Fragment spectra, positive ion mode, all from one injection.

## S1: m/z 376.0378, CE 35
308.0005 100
Likely Prochloraz, CCCN(CCOc1c(Cl)cc(Cl)cc1Cl)C(=O)n1ccnc1 (C15H16Cl3N3O2, [M+H]+). Likely class: Phenol ethers. This scan alone may not settle the call. It comes off at 5.4 min.
Candidates for C15H16Cl3N3O2 [M+H]+, with the chance of each: 0.77 Prochloraz, CCCN(CCOc1c(Cl)cc(Cl)cc1Cl)C(=O)n1ccnc1 | 0.23 something else
Peak formulas, by exact mass: 308.0005 C12H13Cl3NO2+ (piece *C(=O)N(CCC)CCOc1c(Cl)cc(Cl)cc1Cl)

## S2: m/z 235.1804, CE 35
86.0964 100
Ion C14H23N2O+, likely [M+H]+ of C14H22N2O; structure open. This scan alone may not settle the call. It comes off at 9.7 min.
Peak formulas, by exact mass: 86.0964 C5H12N+

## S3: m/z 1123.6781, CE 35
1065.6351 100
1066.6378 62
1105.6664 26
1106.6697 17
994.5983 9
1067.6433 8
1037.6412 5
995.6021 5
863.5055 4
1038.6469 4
Ion formula probably C60H92N8NaO11+. It comes off at 12.4 min.
Candidates for C60H92N8O11 [M+Na]+, with the chance of each: 0.29 Aureobasidin A, CCC(C)C1NC(=O)C2CCCN2C(=O)C(Cc2ccccc2)N(C)C(=O)C(Cc2ccccc2)NC(=O)C(C(C)C)N(C)C(=O)C(C(C)CC)OC(=O)C(C(C)(C)O)N(C)C(=O)C(CC(C)C)NC(=O)C(C(C)C)N(C)C1=O | 0.71 something else
Peak formulas, by exact mass: 1105.6664 C60H90N8NaO10+ | 1065.6351 C57H86N8NaO10+ | 994.5983 C54H81N7NaO9+

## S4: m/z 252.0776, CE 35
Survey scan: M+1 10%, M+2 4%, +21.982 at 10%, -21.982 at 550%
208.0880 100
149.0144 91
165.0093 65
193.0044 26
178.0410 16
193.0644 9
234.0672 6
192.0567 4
[M+Na]+ of C9H15N3O2S; best candidate, uncertain: Ergothioneine, C[N+](C)(C)C(Cc1cnc([S-])[nH]1)C(=O)O. Likely class: Carboxylic acids and derivatives. It comes off at 13.9 min.
Candidates for C9H15N3O2S [M+Na]+, with the chance of each: 0.50 Ergothioneine, C[N+](C)(C)C(Cc1cnc([S-])[nH]1)C(=O)O | 0.50 something else
Peak formulas, by exact mass: 234.0672 C9H13N3NaOS+ | 208.0880 C8H15N3NaS+ | 193.0044 C6H6N2NaO2S+ | 178.0410 C6H9N3NaS+ | 165.0093 C5H6N2NaOS+ | 149.0144 C5H6N2NaS+

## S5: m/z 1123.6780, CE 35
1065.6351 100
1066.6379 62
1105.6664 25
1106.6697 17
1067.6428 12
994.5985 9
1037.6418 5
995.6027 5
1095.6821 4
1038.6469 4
Ion formula probably C60H92N8NaO11+. It comes off at 14.1 min.
Candidates for C60H92N8O11 [M+Na]+, with the chance of each: 0.29 Aureobasidin A, CCC(C)C1NC(=O)C2CCCN2C(=O)C(Cc2ccccc2)N(C)C(=O)C(Cc2ccccc2)NC(=O)C(C(C)C)N(C)C(=O)C(C(C)CC)OC(=O)C(C(C)(C)O)N(C)C(=O)C(CC(C)C)NC(=O)C(C(C)C)N(C)C1=O | 0.71 something else
Peak formulas, by exact mass: 1105.6664 C60H90N8NaO10+ | 1065.6351 C57H86N8NaO10+

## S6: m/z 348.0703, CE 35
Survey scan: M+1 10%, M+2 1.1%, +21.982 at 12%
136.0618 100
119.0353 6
[M+H]+ of C10H14N5O7P; best candidate, uncertain: adenosine 5'-monophosphate, Nc1ncnc2c1ncn2C1OC(COP(=O)(O)O)C(O)C1O. It comes off at 19.0 min.
Candidates for C10H14N5O7P [M+H]+, with the chance of each: 0.57 adenosine 5'-monophosphate, Nc1ncnc2c1ncn2C1OC(COP(=O)(O)O)C(O)C1O | 0.05 3'-AMP, Nc1ncnc2c1ncn2C1OC(CO)C(OP(=O)(O)O)C1O | 0.04 2'-Adenylic acid, Nc1ncnc2c1ncn2C1OC(CO)C(O)C1OP(=O)(O)O | 0.34 something else
Peak formulas, by exact mass: 136.0618 C5H6N5+ | 119.0353 C5H3N4+

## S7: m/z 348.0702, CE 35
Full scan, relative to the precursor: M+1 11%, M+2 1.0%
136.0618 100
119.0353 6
Ion C10H15N5O7P+, likely [M+H]+ of C10H14N5O7P; structure open. It comes off at 19.5 min.
Candidates for C10H14N5O7P [M+H]+, with the chance of each: 0.26 2'-Adenylic acid, Nc1ncnc2c1ncn2C1OC(CO)C(O)C1OP(=O)(O)O | 0.04 adenosine 5'-monophosphate, Nc1ncnc2c1ncn2C1OC(COP(=O)(O)O)C(O)C1O | 0.70 something else
Peak formulas, by exact mass: 136.0618 C5H6N5+ | 119.0353 C5H3N4+

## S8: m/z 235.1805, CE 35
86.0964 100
Ion C14H23N2O+, likely [M+H]+ of C14H22N2O; structure open. This scan alone may not settle the call. It comes off at 23.3 min.
Peak formulas, by exact mass: 86.0964 C5H12N+

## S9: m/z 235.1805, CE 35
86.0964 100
Ion C14H23N2O+, likely [M+H]+ of C14H22N2O; structure open. It comes off at 25.5 min.
Peak formulas, by exact mass: 86.0964 C5H12N+

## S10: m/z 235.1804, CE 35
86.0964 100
Ion C14H23N2O+, likely [M+H]+ of C14H22N2O; structure open. It comes off at 26.3 min.
Peak formulas, by exact mass: 86.0964 C5H12N+

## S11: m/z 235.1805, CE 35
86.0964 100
Ion C14H23N2O+, likely [M+H]+ of C14H22N2O; structure open. It comes off at 27.0 min.
Peak formulas, by exact mass: 86.0964 C5H12N+

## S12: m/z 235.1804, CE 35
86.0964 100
Ion C14H23N2O+, likely [M+H]+ of C14H22N2O; structure open. It comes off at 28.5 min.
Peak formulas, by exact mass: 86.0964 C5H12N+

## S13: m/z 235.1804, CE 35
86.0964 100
Ion C14H23N2O+, likely [M+H]+ of C14H22N2O; structure open. It comes off at 29.3 min.
Peak formulas, by exact mass: 86.0964 C5H12N+

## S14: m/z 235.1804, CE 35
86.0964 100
Ion C14H23N2O+, likely [M+H]+ of C14H22N2O; structure open. It comes off at 32.3 min.
Peak formulas, by exact mass: 86.0964 C5H12N+

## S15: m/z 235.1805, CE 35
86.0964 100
Ion C14H23N2O+, likely [M+H]+ of C14H22N2O; structure open. It comes off at 33.0 min.
Peak formulas, by exact mass: 86.0964 C5H12N+

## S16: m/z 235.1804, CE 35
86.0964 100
Ion C14H23N2O+, likely [M+H]+ of C14H22N2O; structure open. This scan alone may not settle the call. It comes off at 34.5 min.
Peak formulas, by exact mass: 86.0964 C5H12N+

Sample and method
Study organism: Synechocystis sp. PCC 6803
Instrument: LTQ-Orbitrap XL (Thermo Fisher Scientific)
Sample: organism: Synechocystis sp. PCC 6803; strain: PCC 6803
Study: Synechocystis sp. metabolite analysis
